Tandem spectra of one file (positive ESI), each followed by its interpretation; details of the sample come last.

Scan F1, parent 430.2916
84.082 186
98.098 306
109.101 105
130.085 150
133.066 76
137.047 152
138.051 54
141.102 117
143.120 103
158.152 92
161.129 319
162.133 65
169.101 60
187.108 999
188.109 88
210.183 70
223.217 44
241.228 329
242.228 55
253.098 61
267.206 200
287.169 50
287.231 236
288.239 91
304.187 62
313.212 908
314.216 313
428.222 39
By mass alone: 169.101 C13H13+, 109.101 C8H13+. No confident formula. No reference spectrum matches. tR 5.4 min.

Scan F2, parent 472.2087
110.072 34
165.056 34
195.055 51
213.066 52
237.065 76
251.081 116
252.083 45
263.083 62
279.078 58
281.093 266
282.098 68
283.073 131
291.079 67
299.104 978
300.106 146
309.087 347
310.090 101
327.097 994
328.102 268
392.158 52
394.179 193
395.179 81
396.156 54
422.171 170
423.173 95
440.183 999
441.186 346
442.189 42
Likely formula C24H29N3O7 ([M+H]+, ion C24H30N3O7+). Estimated probability 0.89. tR 5.5 min.
Assigned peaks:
  195.055 = C12H7N2O+
  213.066 = C12H9N2O2+
  251.081 = C12H13NO5+•
  263.083 = C16H11N2O2+
  279.078 = C16H11N2O3+
  281.093 = C16H13N2O3+
  283.073 = C15H11N2O4+
  299.104 = C16H15N2O4+
  309.087 = C17H13N2O4+
  396.156 = C21H22N3O5+ loss of C3H8O2
  422.171 = C23H24N3O5+ loss of CH6O2
  440.183 = C23H26N3O6+ loss of CH4O

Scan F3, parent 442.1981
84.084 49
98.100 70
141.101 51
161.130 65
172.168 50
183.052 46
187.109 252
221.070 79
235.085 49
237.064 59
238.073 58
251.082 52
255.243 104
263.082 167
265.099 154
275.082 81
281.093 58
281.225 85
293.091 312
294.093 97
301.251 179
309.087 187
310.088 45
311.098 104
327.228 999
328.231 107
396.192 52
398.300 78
Ion formula probably C23H28N3O6+. Some main peaks are unassigned, so the spectrum may be mixed. tR 5.5 min.

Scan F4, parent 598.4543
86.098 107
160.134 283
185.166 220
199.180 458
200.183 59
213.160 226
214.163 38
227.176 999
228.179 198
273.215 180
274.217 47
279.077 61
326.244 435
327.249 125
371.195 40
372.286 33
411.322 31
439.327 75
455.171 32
Ion formula probably C31H60N5O6+. Estimated probability 0.52. tR 5.5 min.
Assigned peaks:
  160.134 = C8H18NO2+
  185.166 = C10H21N2O+
  199.180 = C11H23N2O+
  213.160 = C11H21N2O2+
  227.176 = C12H23N2O2+
  326.244 = C17H32N3O3+
  371.195 = C16H27N4O6+
Chance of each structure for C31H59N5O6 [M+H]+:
  0.07 CCCNC(C)C(=O)N(CCC)C(C)C(=O)N(CCC)C(C)C(=O)N(CCC)C(C)C(=O)N(CCC)C(C)C(=O)OC
  0.04 CCC(C)C(C(CC(=O)N1CCCC1C(OC)C(C)C(N)=O)OC)N(C)C(=O)C(NC(=O)C(C(C)C)N(C)C)C(C)C
  0.89 something else

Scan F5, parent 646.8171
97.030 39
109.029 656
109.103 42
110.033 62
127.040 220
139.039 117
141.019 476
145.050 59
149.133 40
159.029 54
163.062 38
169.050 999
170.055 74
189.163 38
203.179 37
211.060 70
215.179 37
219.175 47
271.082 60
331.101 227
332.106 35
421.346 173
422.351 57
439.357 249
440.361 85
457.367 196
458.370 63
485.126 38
By mass alone: 169.050 C8H9O4+, 145.050 C6H9O4+, 141.019 C6H5O4+, 127.040 C6H7O3+, 109.029 C6H5O2+. No confident formula. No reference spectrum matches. tR 5.5 min.

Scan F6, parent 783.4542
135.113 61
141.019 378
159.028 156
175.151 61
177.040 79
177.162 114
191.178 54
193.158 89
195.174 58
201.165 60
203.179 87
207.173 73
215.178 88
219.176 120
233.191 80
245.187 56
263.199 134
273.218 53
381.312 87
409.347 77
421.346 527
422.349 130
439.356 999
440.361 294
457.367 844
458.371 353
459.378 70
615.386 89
Ion formula C41H67O14+; adduct and structure open. This scan alone may not settle the call. tR 5.6 min.

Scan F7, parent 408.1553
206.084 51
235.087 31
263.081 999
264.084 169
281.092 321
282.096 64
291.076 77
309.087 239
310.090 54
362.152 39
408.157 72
Likely formula C22H21N3O5 ([M+H]+, ion C22H22N3O5+). tR 5.6 min.

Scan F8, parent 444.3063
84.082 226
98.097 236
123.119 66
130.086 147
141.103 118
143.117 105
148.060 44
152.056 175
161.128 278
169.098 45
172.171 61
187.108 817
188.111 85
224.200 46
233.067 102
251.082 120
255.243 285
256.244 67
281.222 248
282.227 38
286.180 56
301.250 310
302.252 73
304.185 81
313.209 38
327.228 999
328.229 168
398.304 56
Candidate ion formulas, none certain: C22H42N3O6+ (62% of fragment height). Top candidate: [M+H]+ of C22H41N3O6. Under C22H42N3O6+: assigned ions: 398.304 C21H40N3O4+, 327.228 C17H31N2O4+, 301.250 C16H33N2O3+, 281.222 C16H29N2O2+, 255.243 C15H31N2O+, 187.108 C8H15N2O3+, 169.098 C8H13N2O2+, 161.128 C7H17N2O2+, 152.056 C4H10NO5+, 148.060 C5H10NO4+, 141.103 C7H13N2O+, 130.086 C6H12NO2+, 98.097 C6H12N+. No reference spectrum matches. tR 5.7 min.

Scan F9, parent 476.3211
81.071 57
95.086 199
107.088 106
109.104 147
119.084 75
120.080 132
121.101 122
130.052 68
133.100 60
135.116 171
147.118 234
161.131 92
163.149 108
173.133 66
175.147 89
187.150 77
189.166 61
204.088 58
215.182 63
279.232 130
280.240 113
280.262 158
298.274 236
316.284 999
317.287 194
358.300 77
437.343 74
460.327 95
By mass alone: 173.133 C13H17+, 147.118 C11H15+, 95.086 C7H11+. No confident formula. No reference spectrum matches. tR 5.8 min.

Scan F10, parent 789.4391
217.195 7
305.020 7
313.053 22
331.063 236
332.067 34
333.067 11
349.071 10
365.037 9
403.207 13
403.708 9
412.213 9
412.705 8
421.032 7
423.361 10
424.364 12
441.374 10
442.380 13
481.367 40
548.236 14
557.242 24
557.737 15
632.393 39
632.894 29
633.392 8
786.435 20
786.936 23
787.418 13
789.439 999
[M+Na]+ of C41H66O13; probably Soyasaponin IV, CC1(C)CC(O)C2(C)CCC3(C)C(=CCC4C5(C)CCC(OC6OC(C(=O)O)C(O)C(O)C6OC6OCC(O)C(O)C6O)C(C)(CO)C5CCC43C)C2C1 or a near isomer. Estimated probability 0.73. tR 5.9 min.
Assigned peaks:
  313.053 = C11H14NaO9+
  331.063 = C11H16NaO10+
  349.071 = C20H13O6+
  403.207 = C30H27O+
  423.361 = C28H48NaO+
  441.374 = C30H49O2+
  481.367 = C30H50NaO3+
  789.439 = C41H66NaO13+ precursor
Chance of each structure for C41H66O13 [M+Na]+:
  0.32 Soyasaponin IV, CC1(C)CC(O)C2(C)CCC3(C)C(=CCC4C5(C)CCC(OC6OC(C(=O)O)C(O)C(O)C6OC6OCC(O)C(O)C6O)C(C)(CO)C5CCC43C)C2C1
  0.04 CC1(C)CC(O)C2(C)CCC3(C)C(=CCC4C5(C)CCC(OC6OC(C(=O)O)C(O)C(O)C6OC6OC(CO)C(O)C6O)C(C)(CO)C5CCC43C)C2C1
  0.64 something else

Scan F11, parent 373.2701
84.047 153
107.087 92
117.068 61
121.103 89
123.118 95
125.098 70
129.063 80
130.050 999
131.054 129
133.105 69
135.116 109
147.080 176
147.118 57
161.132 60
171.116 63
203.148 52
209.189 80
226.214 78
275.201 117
Likely formula C19H36N2O5 ([M+H]+, ion C19H37N2O5+). Likely class: Carboxylic acids and derivatives. Estimated probability 0.86. tR 6.1 min.
Assigned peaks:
  107.087 = C8H11+
  123.118 = C9H15+
  130.050 = C5H8NO3+
  147.118 = C11H15+
  275.201 = C18H27O2+ loss of CH10N2O3

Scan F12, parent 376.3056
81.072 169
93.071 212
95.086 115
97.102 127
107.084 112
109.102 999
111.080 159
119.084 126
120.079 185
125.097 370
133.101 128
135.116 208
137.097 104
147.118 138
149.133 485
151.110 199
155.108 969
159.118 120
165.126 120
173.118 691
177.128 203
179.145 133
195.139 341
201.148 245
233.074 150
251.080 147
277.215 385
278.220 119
Likely formula C20H38O5 ([M+NH4]+, ion C20H42NO5+). Estimated probability 0.87. tR 6.2 min.
Assigned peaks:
  95.086 = C7H11+
  97.102 = C7H13+
  109.102 = C8H13+
  125.097 = C8H13O+
  133.101 = C10H13+
  137.097 = C9H13O+
  149.133 = C11H17+
  155.108 = C9H15O2+
  159.118 = C12H15+
  173.118 = C9H17O3+
  177.128 = C12H17O+
  195.139 = C12H19O2+

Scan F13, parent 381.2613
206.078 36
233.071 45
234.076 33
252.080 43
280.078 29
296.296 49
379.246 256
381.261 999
Ion formula C20H38NaO5+; adduct and structure open. This ion alone may not settle the call. tR 6.2 min.

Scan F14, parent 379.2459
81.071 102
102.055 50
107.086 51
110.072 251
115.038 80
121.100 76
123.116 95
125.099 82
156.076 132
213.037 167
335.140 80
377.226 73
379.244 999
By mass alone: 110.072 C5H8N3+, 107.086 C8H11+, 102.055 C4H8NO2+. No confident formula. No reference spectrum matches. tR 6.3 min.

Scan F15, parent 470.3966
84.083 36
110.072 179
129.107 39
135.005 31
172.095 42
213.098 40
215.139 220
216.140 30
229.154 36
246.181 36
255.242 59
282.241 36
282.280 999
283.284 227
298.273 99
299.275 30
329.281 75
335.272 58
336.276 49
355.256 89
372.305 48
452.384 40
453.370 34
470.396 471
Candidate ion formulas, none certain: C26H52N3O4+ (40% of fragment height). Top candidate: [M+H]+ of C26H51N3O4. Under C26H52N3O4+: main product ions: 329.281 C18H37N2O3+, 282.280 C18H36NO+, 215.139 C10H19N2O3+, 110.072 C5H8N3+. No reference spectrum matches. tR 6.5 min.

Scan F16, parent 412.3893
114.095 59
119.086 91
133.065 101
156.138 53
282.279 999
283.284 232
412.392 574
By mass alone: 119.086 C9H11+. Candidate ion formulas, none certain: C24H50N3O2+ (63% of fragment height). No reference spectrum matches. tR 6.5 min.

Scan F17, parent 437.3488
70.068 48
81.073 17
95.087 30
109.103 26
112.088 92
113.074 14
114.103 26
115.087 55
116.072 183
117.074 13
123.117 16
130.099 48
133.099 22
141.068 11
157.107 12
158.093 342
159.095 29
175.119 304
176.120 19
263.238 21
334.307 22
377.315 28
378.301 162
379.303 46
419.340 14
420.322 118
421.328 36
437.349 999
A weak lead: FA 18:2 amide of arginine, C24H44N4O3, [M+H]+. Estimated probability 0.50. tR 6.6 min.
Assigned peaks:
  112.088 = C5H10N3+
  114.103 = C5H12N3+
  115.087 = C5H11N2O+
  116.072 = C5H10NO2+
  123.117 = C9H15+
  130.099 = C5H12N3O+
  158.093 = C6H12N3O2+
  175.119 = C6H15N4O2+
  263.238 = C18H31O+
  334.307 = C17H40N3O3+
  378.301 = C23H40NO3+ loss of CH5N3
  420.322 = C24H42N3O3+ loss of NH3
  437.349 = C24H45N4O3+ precursor

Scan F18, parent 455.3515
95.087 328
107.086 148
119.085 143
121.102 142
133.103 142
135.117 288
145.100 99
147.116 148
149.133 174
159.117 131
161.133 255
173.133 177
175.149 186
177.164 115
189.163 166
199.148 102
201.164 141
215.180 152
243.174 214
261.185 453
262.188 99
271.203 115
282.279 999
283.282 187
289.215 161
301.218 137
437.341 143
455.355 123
Ion formula C30H47O3+; adduct and structure open. Likely class: Prenol lipids. Estimated probability 0.99. tR 6.7 min.
Assigned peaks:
  95.087 = C7H11+
  107.086 = C8H11+
  119.085 = C9H11+
  121.102 = C9H13+
  135.117 = C10H15+
  147.116 = C11H15+
  149.133 = C11H17+
  159.117 = C12H15+
  161.133 = C12H17+
  173.133 = C13H17+
  175.149 = C13H19+
  177.164 = C13H21+
  189.163 = C14H21+
  199.148 = C15H19+
  201.164 = C15H21+
  215.180 = C16H23+
  243.174 = C17H23O+
  261.185 = C17H25O2+
  301.218 = C20H29O2+
  455.355 = C30H47O3+ precursor

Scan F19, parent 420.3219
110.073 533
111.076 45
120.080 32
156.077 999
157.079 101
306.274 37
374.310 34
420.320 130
A weak lead: FA 18:1 amide of histidine, C24H41N3O3, [M+H]+. Estimated probability 0.52. tR 6.9 min.
Assigned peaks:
  156.077 = C6H10N3O2+
  420.320 = C24H42N3O3+ precursor

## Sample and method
Source given for the study: food metagenome
Acquired on: maXis
Run details: method: C18 reverse phase UHPLC, ESI positive, Bruker maXis impact HD; material: Miso_fermented_soybean_paste; extract: ethanol-water (19:1); food category: food_source_plant; setting: solid material, frozen
Dataset: GFOP - Food - Beverage - Data set 1
Repository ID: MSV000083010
